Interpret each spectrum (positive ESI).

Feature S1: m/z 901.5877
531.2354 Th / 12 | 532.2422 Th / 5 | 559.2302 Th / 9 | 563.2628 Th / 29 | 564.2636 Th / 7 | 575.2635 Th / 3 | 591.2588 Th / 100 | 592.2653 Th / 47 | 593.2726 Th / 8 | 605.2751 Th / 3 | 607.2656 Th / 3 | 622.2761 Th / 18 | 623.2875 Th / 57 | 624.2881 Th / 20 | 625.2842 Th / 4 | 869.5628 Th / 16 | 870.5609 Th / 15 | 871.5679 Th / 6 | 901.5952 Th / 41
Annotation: Best ion formula, uncertain: C56H77N4O6+. A better scan would help confirm this. (p = 0.70). RT 512 s.
Assigned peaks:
m/z 531.2354 C30H33N3O6+•
m/z 532.2422 C30H34N3O6+
m/z 591.2588 C35H35N4O5+
m/z 623.2875 C36H39N4O6+

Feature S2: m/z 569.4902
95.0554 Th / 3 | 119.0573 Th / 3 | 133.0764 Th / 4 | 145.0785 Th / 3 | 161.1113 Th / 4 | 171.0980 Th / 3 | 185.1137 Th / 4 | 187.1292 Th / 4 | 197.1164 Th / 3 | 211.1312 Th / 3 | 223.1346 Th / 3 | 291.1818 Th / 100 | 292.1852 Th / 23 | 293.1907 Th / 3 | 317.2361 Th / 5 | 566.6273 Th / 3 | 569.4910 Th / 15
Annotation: Ranked ion formulas (unconfirmed): C33H65N2O5+ (33% of fragment height). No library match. RT 513 s.

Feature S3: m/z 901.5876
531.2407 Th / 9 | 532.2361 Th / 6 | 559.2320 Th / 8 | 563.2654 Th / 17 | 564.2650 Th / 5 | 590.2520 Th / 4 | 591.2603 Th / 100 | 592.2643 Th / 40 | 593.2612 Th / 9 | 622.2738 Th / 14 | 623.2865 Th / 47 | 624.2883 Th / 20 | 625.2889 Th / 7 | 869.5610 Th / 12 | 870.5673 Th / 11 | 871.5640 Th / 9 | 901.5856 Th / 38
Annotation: Best ion formula, uncertain: C56H77N4O6+. A better scan would help confirm this. (p = 0.70). RT 515 s.
Assigned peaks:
m/z 559.2320 C34H31N4O4+
m/z 563.2654 C34H35N4O4+
m/z 591.2603 C35H35N4O5+
m/z 623.2865 C36H39N4O6+
m/z 870.5673 C55H74N4O5+•
m/z 901.5856 C56H77N4O6+ (precursor)

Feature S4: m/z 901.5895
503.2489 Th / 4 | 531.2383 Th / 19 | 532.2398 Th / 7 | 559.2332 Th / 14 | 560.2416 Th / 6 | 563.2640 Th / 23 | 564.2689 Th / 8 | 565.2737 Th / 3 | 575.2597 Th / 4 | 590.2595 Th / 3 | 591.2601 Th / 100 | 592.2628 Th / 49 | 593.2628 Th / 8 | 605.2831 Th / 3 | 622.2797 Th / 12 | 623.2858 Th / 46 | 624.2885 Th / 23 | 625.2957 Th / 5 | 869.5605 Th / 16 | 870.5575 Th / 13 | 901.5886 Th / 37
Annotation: Best ion formula, uncertain: C56H77N4O6+. A better scan would help confirm this. (p = 0.55). RT 516 s.
Assigned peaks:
m/z 531.2383 C33H31N4O3+
m/z 559.2332 C34H31N4O4+
m/z 563.2640 C34H35N4O4+
m/z 591.2601 C35H35N4O5+
m/z 622.2797 C36H38N4O6+•
m/z 623.2858 C36H39N4O6+
m/z 869.5605 C55H73N4O5+ (loss of CH4O)
m/z 901.5886 C56H77N4O6+ (precursor)

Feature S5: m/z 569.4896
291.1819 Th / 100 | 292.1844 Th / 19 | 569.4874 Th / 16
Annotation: Ranked ion formulas (unconfirmed): C33H65N2O5+ (39% of fragment height). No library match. RT 517 s.

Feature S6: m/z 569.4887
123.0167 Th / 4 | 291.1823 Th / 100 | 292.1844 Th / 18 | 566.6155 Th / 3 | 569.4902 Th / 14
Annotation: Ranked ion formulas (unconfirmed): C33H65N2O5+ (43% of fragment height). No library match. RT 519 s.

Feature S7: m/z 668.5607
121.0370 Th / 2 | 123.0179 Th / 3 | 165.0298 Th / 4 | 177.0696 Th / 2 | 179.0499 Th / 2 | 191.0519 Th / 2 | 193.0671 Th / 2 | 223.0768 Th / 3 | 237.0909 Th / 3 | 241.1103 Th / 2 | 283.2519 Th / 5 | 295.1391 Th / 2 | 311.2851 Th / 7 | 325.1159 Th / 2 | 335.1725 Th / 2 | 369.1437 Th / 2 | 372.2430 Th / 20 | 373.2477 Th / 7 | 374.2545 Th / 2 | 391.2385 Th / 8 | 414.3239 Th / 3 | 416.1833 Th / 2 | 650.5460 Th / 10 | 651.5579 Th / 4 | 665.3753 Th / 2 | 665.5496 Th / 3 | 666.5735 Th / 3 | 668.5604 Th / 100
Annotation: Best ion formula, uncertain: C43H74NO4+. A better scan would help confirm this. RT 537 s.

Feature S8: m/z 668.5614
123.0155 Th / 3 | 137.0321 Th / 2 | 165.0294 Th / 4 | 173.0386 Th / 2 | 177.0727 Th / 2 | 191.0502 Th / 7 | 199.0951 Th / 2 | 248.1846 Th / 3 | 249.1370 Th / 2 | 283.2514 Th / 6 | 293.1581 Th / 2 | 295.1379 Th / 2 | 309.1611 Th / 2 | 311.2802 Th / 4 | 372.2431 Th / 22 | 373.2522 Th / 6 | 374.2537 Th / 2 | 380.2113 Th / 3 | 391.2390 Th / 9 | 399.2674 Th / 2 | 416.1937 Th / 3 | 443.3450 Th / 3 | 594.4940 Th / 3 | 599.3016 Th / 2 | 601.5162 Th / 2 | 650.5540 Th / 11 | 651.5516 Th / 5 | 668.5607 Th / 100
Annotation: Best ion formula, uncertain: C43H74NO4+. A better scan would help confirm this. RT 539 s.

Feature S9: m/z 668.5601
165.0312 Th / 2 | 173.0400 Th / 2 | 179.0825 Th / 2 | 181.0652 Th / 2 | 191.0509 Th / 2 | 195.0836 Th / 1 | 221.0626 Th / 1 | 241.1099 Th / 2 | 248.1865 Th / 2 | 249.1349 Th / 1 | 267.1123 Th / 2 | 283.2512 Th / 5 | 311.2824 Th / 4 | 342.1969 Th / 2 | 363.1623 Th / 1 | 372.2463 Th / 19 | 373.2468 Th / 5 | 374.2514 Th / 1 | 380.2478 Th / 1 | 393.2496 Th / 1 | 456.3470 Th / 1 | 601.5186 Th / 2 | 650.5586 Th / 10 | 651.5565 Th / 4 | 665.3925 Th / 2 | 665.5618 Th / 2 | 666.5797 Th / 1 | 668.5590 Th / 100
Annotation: Best ion formula, uncertain: C43H74NO4+. A better scan would help confirm this. RT 541 s.

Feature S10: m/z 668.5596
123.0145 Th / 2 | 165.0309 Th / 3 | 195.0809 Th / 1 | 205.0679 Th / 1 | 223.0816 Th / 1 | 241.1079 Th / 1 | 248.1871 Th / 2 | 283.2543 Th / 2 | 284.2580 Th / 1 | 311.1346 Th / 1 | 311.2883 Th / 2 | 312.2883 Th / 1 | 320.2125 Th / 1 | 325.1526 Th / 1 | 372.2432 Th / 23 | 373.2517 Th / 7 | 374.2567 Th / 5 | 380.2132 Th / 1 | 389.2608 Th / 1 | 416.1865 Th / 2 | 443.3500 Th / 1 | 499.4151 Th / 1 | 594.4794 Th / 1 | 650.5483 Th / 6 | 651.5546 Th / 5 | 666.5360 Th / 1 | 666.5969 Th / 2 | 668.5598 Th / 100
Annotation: Best ion formula, uncertain: C43H74NO4+. A better scan would help confirm this. RT 544 s.

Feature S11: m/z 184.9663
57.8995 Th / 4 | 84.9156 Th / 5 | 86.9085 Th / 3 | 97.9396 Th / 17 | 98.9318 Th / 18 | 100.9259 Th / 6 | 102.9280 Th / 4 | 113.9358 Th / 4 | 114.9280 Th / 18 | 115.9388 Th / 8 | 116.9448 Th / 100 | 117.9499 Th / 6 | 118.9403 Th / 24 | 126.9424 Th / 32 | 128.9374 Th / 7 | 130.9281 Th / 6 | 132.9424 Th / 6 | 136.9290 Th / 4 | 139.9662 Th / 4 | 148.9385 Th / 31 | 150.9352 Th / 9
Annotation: Likely inorganic or metal-containing ion. (p = 0.80). RT 582 s.

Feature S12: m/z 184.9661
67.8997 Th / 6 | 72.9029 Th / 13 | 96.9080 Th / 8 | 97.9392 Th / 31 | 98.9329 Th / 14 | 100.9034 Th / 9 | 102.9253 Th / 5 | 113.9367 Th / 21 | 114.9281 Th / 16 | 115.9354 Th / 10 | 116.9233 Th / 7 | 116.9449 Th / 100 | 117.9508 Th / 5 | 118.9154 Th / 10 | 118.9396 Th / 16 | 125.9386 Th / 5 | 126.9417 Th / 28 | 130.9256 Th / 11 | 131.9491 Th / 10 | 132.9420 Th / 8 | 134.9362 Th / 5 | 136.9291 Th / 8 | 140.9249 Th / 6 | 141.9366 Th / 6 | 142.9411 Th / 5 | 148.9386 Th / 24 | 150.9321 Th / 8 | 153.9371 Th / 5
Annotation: Likely inorganic or metal-containing ion. (p = 0.80). RT 585 s.

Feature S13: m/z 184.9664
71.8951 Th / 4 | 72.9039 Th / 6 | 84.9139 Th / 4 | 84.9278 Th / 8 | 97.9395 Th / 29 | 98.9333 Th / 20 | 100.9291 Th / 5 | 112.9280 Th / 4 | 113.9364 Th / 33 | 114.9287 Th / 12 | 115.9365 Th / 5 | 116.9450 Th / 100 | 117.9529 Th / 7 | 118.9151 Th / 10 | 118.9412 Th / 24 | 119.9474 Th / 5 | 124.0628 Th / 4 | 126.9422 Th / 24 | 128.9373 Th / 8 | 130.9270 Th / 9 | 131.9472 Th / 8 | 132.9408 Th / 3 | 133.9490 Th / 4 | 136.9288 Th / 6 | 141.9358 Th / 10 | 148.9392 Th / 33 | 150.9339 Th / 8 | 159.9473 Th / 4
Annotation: Likely inorganic or metal-containing ion. (p = 0.80). RT 589 s.

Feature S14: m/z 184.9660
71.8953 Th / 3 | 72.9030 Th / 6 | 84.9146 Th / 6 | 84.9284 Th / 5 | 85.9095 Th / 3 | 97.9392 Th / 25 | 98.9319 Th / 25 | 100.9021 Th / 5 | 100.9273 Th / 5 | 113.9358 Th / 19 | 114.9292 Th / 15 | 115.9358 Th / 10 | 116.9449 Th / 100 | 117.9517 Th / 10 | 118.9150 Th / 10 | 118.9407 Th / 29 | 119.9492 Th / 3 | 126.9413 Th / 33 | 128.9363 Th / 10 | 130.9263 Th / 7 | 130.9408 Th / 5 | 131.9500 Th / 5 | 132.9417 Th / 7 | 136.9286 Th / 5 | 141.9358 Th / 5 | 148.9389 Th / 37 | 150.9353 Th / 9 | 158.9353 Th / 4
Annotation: Likely inorganic or metal-containing ion. (p = 0.80). RT 590 s.

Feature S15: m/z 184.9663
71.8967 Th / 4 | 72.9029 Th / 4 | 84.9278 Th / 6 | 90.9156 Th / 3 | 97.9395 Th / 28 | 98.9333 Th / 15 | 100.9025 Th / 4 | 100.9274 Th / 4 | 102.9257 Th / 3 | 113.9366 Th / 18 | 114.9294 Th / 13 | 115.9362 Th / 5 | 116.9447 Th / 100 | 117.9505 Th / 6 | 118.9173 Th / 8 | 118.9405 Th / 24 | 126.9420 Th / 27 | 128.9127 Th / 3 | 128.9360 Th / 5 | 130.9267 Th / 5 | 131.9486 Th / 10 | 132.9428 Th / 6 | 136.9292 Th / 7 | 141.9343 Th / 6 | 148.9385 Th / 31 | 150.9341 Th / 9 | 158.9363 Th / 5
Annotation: Likely inorganic or metal-containing ion. (p = 0.80). RT 592 s.

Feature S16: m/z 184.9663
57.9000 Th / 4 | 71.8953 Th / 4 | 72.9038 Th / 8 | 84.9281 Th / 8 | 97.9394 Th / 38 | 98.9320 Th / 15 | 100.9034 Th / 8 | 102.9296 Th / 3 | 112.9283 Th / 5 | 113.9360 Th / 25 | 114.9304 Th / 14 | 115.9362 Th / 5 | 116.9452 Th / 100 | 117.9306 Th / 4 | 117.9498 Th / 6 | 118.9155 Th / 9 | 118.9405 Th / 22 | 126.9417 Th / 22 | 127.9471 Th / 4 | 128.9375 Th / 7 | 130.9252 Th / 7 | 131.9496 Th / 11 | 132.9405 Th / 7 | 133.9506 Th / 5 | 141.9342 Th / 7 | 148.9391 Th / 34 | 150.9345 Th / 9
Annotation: Likely inorganic or metal-containing ion. (p = 0.80). RT 593 s.

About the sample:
Organism or sample type: Moorena bouillonii
Mass spectrometer: impact HD
Latitude and longitude as deposited: 15.16 N, 145.70 E
Shrimp association: shrimp
Setting: Saipan
Extract: dichloromethane-methanol (2:1)
Material: cyanobacterial biomass
Data set: Moorena bouillonii extracts
MassIVE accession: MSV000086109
